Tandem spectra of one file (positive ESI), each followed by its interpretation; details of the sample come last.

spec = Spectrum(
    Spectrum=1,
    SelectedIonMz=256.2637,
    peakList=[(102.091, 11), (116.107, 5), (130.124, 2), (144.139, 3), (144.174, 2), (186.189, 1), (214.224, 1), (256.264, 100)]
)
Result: C16H34NO+; most likely C16H33NO as [M+H]+. No structure assigned. Likely class: Fatty Acyls. Estimated probability 0.94. Retention 11.4 min.
Candidates for C16H33NO [M+H]+, with the chance of each: 10% Palmitamide, CCCCCCCCCCCCCCCC(N)=O; 5% N,N-dimethyltetradecanamide, CCCCCCCCCCCCCC(=O)N(C)C; 4% N-methylpentadecanamide, CCCCCCCCCCCCCCC(=O)NC; 81% not listed
Peak assignments: 102.091 C5H12NO+ (loss of C11H22); 116.107 C6H14NO+ (loss of C10H20); 130.124 C7H16NO+ (loss of C9H18); 144.174 C9H22N+ (loss of C7H12O); 256.264 C16H34NO+ precursor

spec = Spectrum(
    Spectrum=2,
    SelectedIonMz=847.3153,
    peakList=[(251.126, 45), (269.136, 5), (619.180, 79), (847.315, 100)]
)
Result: Tentatively Saquayamycin J, CC1OC2OC3C(C)OC(c4ccc5c(c4O)C(=O)C4=C(C5=O)C5(O)C(=O)CC(C)(OC6CCC(OC7CCC(O)C(C)O7)C(C)O6)CC5(O)C=C4)CC3OC2CC1=O or a related isomer (C43H52O16, [M+Na]+). Estimated probability 0.51. Retention 9.0 min.
Candidates for C43H52O16 [M+Na]+, with the chance of each: 15% Himalomycin A, CC1OC2OC3C(C)OC(c4ccc5c(c4O)C(=O)c4ccc(CC(C)(CC(=O)O)OC6CCC(OC7CCC(O)C(C)O7)C(C)O6)c(O)c4C5=O)CC3OC2CC1=O; 6% Saquayamycin J, CC1OC2OC3C(C)OC(c4ccc5c(c4O)C(=O)C4=C(C5=O)C5(O)C(=O)CC(C)(OC6CCC(OC7CCC(O)C(C)O7)C(C)O6)CC5(O)C=C4)CC3OC2CC1=O; 79% not listed
Peak assignments: 251.126 C12H20NaO4+; 269.136 C12H22NaO5+; 847.315 C43H52NaO16+ precursor

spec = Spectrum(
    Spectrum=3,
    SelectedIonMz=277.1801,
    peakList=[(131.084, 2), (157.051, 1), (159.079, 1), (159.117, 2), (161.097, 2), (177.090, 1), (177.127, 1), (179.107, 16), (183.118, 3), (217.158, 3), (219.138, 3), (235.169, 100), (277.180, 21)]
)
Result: C17H25O3+; most likely C17H24O3 as [M+H]+. No structure assigned. Estimated probability 0.74. Retention 9.6 min.
Candidates for C17H24O3 [M+H]+, with the chance of each: 9% (3,6-ditert-butyl-2-formylphenyl) acetate, CC(=O)Oc1c(C(C)(C)C)ccc(C(C)(C)C)c1C=O; 4% (2,6-ditert-butyl-4-formylphenyl) acetate, CC(=O)Oc1c(C(C)(C)C)cc(C=O)cc1C(C)(C)C; 3% CC(=O)OC=C1C=C(C(C)(C)C)C(=O)C(C(C)(C)C)=C1; 84% not listed
Peak assignments: 179.107 C11H15O2+ (loss of C6H10O); 235.169 C15H23O2+ (loss of C2H2O); 277.180 C17H25O3+ precursor

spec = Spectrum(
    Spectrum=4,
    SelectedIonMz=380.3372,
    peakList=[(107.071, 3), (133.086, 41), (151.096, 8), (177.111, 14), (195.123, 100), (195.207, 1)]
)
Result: Tentatively 3,6,9,12-Tetraoxatetracosan-1-ol, CCCCCCCCCCCCOCCOCCOCCOCCO or a related isomer (C20H42O5, [M+NH4]+). Likely class: Organooxygen compounds. Estimated probability 0.57. Retention 10.5 min.
Candidates for C20H42O5 [M+NH4]+, with the chance of each: 57% 3,6,9,12-Tetraoxatetracosan-1-ol, CCCCCCCCCCCCOCCOCCOCCOCCO; 6% 2-[2-[2-[2-(5-methylundecoxy)ethoxy]ethoxy]ethoxy]ethanol, CCCCCCC(C)CCCCOCCOCCOCCOCCO; 5% 2-[2-[2-[2-(3-methylundecoxy)ethoxy]ethoxy]ethoxy]ethanol, CCCCCCCCC(C)CCOCCOCCOCCOCCO; 4% 2-[2-[2-[2-(10-methylundecoxy)ethoxy]ethoxy]ethoxy]ethanol, CC(C)CCCCCCCCCOCCOCCOCCOCCO; 28% not listed
Peak assignments: 151.096 C6H15O4+; 195.123 C8H19O5+ (loss of C12H27N)

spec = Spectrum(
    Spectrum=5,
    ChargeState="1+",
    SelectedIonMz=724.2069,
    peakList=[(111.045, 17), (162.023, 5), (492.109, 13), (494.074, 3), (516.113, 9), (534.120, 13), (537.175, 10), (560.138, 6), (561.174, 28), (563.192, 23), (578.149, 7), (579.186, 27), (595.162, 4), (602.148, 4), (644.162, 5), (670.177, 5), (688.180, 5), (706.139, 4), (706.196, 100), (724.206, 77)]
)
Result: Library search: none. Candidate ion formulas, none certain: C30H37F3NO16+ (94% of fragment height). Precursor loses H2O to 706.196. Low-mass fragments fit 111.045 C6H7O2+. Retention 8.2 min.

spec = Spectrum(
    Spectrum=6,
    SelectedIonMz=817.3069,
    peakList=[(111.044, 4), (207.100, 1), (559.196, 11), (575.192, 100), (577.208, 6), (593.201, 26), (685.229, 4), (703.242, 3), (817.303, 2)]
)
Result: Best ion formula, uncertain: C44H49O15+. Estimated probability 0.85. Retention 9.9 min.
Candidates, with the chance of each: 7% COc1c(C2CC3OC4CC(=O)C(C)OC4OC3C(C)O2)ccc2c1C(=O)c1cc3c(c(O)c1C2=O)CC(C)(OC1CCC(OC2C=CC(=O)C(C)O2)C(C)O1)CC3=O as [M+H]+ (in silico); 3% COc1c(C2CC3OC4CC(=O)C(C)OC4OC3C(C)O2)ccc2c1C(=O)C1=C(C2=O)C2(O)C(=O)CC(C)(OC3CCC(OC4C=CC(=O)C(C)O4)C(C)O3)CC2(O)C=C1 as [M+H-H2O]+ (in silico); 90% not listed
Peak assignments: 111.044 C6H7O2+; 559.196 C32H31O9+; 575.192 C32H31O10+; 577.208 C32H33O10+; 593.201 C32H33O11+; 685.229 C38H37O12+ (loss of C6H12O3); 817.303 C44H49O15+ precursor

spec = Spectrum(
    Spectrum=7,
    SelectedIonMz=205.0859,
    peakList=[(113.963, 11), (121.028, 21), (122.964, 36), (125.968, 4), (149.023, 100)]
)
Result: Ion formula C12H13O3+; adduct and structure open. Estimated probability 1.00. Retention 9.9 min.
Candidates for C12H14O4 [M+H-H2O]+, with the chance of each: 30% Diethyl phthalate, CCOC(=O)c1ccccc1C(=O)OCC; 70% not listed
Peak assignments: 121.028 C7H5O2+ (loss of C5H8O); 149.023 C8H5O3+ (loss of C4H8)

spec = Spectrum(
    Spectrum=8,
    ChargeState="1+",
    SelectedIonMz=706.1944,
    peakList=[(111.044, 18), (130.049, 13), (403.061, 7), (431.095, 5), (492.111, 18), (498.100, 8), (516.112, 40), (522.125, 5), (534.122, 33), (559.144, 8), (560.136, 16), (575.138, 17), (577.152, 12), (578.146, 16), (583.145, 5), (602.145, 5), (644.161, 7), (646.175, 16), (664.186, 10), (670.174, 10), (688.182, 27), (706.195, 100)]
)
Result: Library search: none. No confident formula. Precursor loses H2O to 688.182, 2 H2O to 670.174, C5H7NO3 to 577.152, C6H10O4 to 560.136. Low-mass fragments fit 111.044 C6H7O2+. Retention 8.4 min.

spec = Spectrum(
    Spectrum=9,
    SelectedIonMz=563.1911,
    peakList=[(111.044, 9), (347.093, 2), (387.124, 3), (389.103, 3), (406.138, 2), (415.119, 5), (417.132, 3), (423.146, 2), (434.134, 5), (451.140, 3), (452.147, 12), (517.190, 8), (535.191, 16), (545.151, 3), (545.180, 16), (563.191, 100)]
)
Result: Best ion formula, uncertain: C31H31O10+. Estimated probability 0.72. Retention 8.3 min.
Peak assignments: 111.044 C6H7O2+; 387.124 C24H19O5+ (loss of C7H12O5); 389.103 C23H17O6+ (loss of C8H14O4); 415.119 C25H19O6+ (loss of C6H12O4); 417.132 C25H21O6+ (loss of C6H10O4); 451.140 C25H23O8+ (loss of C6H8O2); 452.147 C25H24O8+•; 545.180 C31H29O9+ (loss of H2O); 563.191 C31H31O10+ precursor

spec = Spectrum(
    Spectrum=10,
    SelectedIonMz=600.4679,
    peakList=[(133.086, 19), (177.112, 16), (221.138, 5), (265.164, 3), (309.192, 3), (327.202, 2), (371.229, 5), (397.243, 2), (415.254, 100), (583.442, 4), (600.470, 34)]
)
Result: Likely Polidocanol, CCCCCCCCCCCCOCCOCCOCCOCCOCCOCCOCCOCCOCCO or a close isomer (C30H62O10, [M+NH4]+). Likely class: Organooxygen compounds. Estimated probability 0.85. Retention 10.3 min.
Candidates for C30H62O10 [M+NH4]+, with the chance of each: 85% Polidocanol, CCCCCCCCCCCCOCCOCCOCCOCCOCCOCCOCCOCCOCCO; 15% not listed
Peak assignments: 133.086 C6H13O3+; 177.112 C8H17O4+; 221.138 C10H21O5+; 371.229 C16H35O9+; 415.254 C18H39O10+ (loss of C12H27N); 600.470 C30H66NO10+ precursor

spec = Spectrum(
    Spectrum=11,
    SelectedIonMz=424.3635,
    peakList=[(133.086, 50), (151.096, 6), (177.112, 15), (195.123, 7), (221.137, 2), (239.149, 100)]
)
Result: Likely Laureth-5, CCCCCCCCCCCCOCCOCCOCCOCCOCCO or a close isomer (C22H46O6, [M+NH4]+). Likely class: Organooxygen compounds. Estimated probability 0.79. Retention 10.5 min.
Candidates for C22H46O6 [M+NH4]+, with the chance of each: 44% Laureth-5, CCCCCCCCCCCCOCCOCCOCCOCCOCCO; 17% CCCCCCCCCCC(C)OCCOCCOCCOCCOCCO; 4% CCCCCCCCCC(CC)OCCOCCOCCOCCOCCO; 3% CCCCCCCC(CCCC)OCCOCCOCCOCCOCCO; 32% not listed
Peak assignments: 151.096 C6H15O4+; 195.123 C8H19O5+; 239.149 C10H23O6+ (loss of C12H27N)

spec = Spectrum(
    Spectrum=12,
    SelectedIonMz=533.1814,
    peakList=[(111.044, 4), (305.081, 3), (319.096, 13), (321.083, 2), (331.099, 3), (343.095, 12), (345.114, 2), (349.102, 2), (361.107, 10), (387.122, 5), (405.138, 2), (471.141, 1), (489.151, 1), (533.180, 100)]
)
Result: Best ion formula, uncertain: C30H29O9+. Estimated probability 0.69. Retention 8.3 min.
Peak assignments: 111.044 C6H7O2+; 305.081 C19H13O4+; 319.096 C20H15O4+; 343.095 C22H15O4+ (loss of C8H14O5); 361.107 C22H17O5+ (loss of C8H12O4); 387.122 C24H19O5+ (loss of C6H10O4); 471.141 C28H23O7+ (loss of C2H6O2); 533.180 C30H29O9+ precursor

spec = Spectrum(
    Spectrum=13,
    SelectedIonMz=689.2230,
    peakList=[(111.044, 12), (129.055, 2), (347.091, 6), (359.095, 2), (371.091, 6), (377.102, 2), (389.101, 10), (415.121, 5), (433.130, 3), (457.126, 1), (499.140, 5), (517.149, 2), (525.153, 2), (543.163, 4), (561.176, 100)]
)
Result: Best ion formula, uncertain: C37H37O13+. Estimated probability 0.51. Retention 9.7 min.
Peak assignments: 111.044 C6H7O2+; 347.091 C21H15O5+; 371.091 C23H15O5+; 389.101 C23H17O6+; 499.140 C29H23O8+ (loss of C8H14O5); 561.176 C31H29O10+ (loss of C6H8O3)

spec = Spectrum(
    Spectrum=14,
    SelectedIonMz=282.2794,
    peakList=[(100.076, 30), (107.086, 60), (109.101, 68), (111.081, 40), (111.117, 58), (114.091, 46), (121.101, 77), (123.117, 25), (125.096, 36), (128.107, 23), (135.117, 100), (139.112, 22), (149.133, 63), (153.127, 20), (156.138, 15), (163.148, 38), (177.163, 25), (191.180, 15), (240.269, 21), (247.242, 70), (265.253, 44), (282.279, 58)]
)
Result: A weak lead: FA 18:1 amide, C18H35NO, [M+H]+. Estimated probability 0.52. Retention 11.5 min.
Peak assignments: 100.076 C5H10NO+ (loss of C13H26); 107.086 C8H11+ (loss of C10H25NO); 109.101 C8H13+ (loss of C10H23NO); 111.081 C7H11O+ (loss of C11H25N); 111.117 C8H15+ (loss of C10H21NO); 114.091 C6H12NO+ (loss of C12H24); 121.101 C9H13+ (loss of C9H23NO); 123.117 C9H15+ (loss of C9H21NO); 125.096 C8H13O+ (loss of C10H23N); 128.107 C7H14NO+ (loss of C11H22); 135.117 C10H15+ (loss of C8H21NO); 139.112 C9H15O+ (loss of C9H21N); 149.133 C11H17+ (loss of C7H19NO); 153.127 C10H17O+ (loss of C8H19N); 156.138 C9H18NO+ (loss of C9H18); 240.269 C16H34N+ (loss of C2H2O); 247.242 C18H31+ (loss of H2O + NH3); 265.253 C18H33O+ (loss of NH3); 282.279 C18H36NO+ precursor

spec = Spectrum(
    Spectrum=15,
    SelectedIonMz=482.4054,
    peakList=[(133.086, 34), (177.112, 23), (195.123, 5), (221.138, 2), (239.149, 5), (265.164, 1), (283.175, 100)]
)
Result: C25H56NO7+; most likely C25H52O7 as [M+NH4]+. No structure assigned. Likely class: Organooxygen compounds. Estimated probability 0.89. Retention 11.1 min.
Candidates for C25H52O7 [M+NH4]+, with the chance of each: 24% CCCCCCCCCCCCCOCCOCCOCCOCCOCCOCCO; 8% CCCCCCCCCCCC(C)OCCOCCOCCOCCOCCOCCO (in silico); 68% not listed
Peak assignments: 195.123 C8H19O5+; 239.149 C10H23O6+; 283.175 C12H27O7+ (loss of C13H29N)

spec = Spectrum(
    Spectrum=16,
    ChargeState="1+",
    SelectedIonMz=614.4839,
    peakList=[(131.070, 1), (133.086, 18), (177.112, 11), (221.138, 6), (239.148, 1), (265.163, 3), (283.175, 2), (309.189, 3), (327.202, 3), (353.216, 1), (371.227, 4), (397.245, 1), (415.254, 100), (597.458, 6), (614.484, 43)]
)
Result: C31H68NO10+; most likely C31H64O10 as [M+NH4]+. No structure assigned. Estimated probability 0.85. Retention 11.0 min.
Candidates for C31H64O10 [M+NH4]+, with the chance of each: 5% CCCCCCCCCCCCCOCCOCCOCCOCCOCCOCCOCCOCCOCCO; 5% CCCCCCCC(CCCCC)OCCOCCOCCOCCOCCOCCOCCOCCOCCO; 3% CCCCCCCCCCCC(C)OCCOCCOCCOCCOCCOCCOCCOCCOCCO (in silico); 87% not listed
Peak assignments: 133.086 C6H13O3+; 177.112 C8H17O4+; 221.138 C10H21O5+; 371.227 C16H35O9+; 415.254 C18H39O10+ (loss of C13H29N); 597.458 C31H65O10+ (loss of NH3); 614.484 C31H68NO10+ precursor

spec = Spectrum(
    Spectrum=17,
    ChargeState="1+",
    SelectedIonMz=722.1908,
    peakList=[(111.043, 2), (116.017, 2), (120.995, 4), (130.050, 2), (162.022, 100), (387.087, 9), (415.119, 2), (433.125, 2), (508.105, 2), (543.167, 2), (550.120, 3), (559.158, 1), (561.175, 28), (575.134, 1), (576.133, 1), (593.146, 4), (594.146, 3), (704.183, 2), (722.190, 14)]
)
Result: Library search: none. No confident formula. Retention 9.3 min.

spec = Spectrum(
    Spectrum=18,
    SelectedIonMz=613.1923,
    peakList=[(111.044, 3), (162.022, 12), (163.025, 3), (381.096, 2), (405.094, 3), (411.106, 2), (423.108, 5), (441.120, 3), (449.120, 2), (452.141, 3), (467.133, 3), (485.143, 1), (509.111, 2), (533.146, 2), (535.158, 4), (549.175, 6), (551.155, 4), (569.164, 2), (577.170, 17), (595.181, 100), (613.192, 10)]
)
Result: C31H33O13+; most likely C31H32O13 as [M+H]+. No structure assigned. Estimated probability 0.86. Retention 8.4 min.
Peak assignments: 423.108 C23H19O8+ (loss of C8H14O5); 535.158 C29H27O10+ (loss of C2H6O3); 549.175 C30H29O10+ (loss of CH2O2 + H2O); 577.170 C31H29O11+ (loss of 2 H2O); 595.181 C31H31O12+ (loss of H2O); 613.192 C31H33O13+ precursor

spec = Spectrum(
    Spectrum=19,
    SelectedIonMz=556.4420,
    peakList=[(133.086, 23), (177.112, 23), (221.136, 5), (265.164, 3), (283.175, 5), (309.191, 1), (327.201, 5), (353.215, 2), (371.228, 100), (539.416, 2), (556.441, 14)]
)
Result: Likely Octaethylene glycol monododecyl ether, CCCCCCCCCCCCOCCOCCOCCOCCOCCOCCOCCOCCO or a close isomer (C28H58O9, [M+NH4]+). Likely class: Organooxygen compounds. Estimated probability 0.71. Retention 10.4 min.
Candidates for C28H58O9 [M+NH4]+, with the chance of each: 71% Octaethylene glycol monododecyl ether, CCCCCCCCCCCCOCCOCCOCCOCCOCCOCCOCCOCCO; 29% not listed
Peak assignments: 133.086 C6H13O3+; 177.112 C8H17O4+; 283.175 C12H27O7+; 327.201 C14H31O8+; 371.228 C16H35O9+ (loss of C12H27N); 556.441 C28H62NO9+ precursor

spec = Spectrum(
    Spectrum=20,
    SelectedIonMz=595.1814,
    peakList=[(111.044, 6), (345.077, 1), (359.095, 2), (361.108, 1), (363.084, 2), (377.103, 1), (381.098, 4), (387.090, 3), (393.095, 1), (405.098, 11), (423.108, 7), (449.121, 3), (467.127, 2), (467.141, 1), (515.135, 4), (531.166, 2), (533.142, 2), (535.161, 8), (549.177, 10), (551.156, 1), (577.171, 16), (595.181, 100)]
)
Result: C31H31O12+; most likely C31H30O12 as [M+H]+. No structure assigned. Estimated probability 0.87. Retention 9.0 min.
Peak assignments: 111.044 C6H7O2+; 345.077 C21H13O5+; 361.108 C22H17O5+; 377.103 C22H17O6+; 381.098 C21H17O7+; 387.090 C16H19O11+; 393.095 C22H17O7+; 405.098 C23H17O7+ (loss of C8H14O5); 423.108 C23H19O8+ (loss of C8H12O4); 515.135 C29H23O9+ (loss of C2H8O3); 531.166 C30H27O9+ (loss of CH2O2 + H2O); 533.142 C29H25O10+ (loss of C2H6O2); 535.161 C29H27O10+ (loss of C2H4O2); 549.177 C30H29O10+ (loss of CH2O2); 551.156 C29H27O11+ (loss of C2H4O); 577.171 C31H29O11+ (loss of H2O); 595.181 C31H31O12+ precursor

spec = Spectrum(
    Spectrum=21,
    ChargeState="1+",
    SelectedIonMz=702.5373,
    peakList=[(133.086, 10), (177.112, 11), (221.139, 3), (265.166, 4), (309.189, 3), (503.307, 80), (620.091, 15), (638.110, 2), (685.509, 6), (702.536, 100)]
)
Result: Best ion formula, uncertain: C35H76NO12+. Estimated probability 0.64. Retention 10.9 min.
Candidates for C35H72O12 [M+NH4]+, with the chance of each: 13% CCCCCCCCCCCCCOCCOCCOCCOCCOCCOCCOCCOCCOCCOCCOCCO; 8% CCCCCCCCCCCC(C)OCCOCCOCCOCCOCCOCCOCCOCCOCCOCCOCCO (in silico); 79% not listed
Peak assignments: 133.086 C6H13O3+; 177.112 C8H17O4+; 221.139 C10H21O5+; 503.307 C22H47O12+ (loss of C13H29N); 685.509 C35H73O12+ (loss of NH3); 702.536 C35H76NO12+ precursor

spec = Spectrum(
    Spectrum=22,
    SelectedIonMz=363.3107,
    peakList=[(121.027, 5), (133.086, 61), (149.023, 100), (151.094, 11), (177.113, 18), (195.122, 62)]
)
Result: Ion formula C20H43O5+; adduct and structure open. Likely class: Organooxygen compounds. Estimated probability 1.00. Retention 10.6 min.
Peak assignments: 195.122 C8H19O5+ (loss of C12H24)

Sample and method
Source: Streptomyces sp. MBT84
Instrument: Shimadzu 9030 QTOF mass spectrometer
Dose: 100 µM
Treatment: catechol
Material: agar culture extract
Time: 5 days
Medium: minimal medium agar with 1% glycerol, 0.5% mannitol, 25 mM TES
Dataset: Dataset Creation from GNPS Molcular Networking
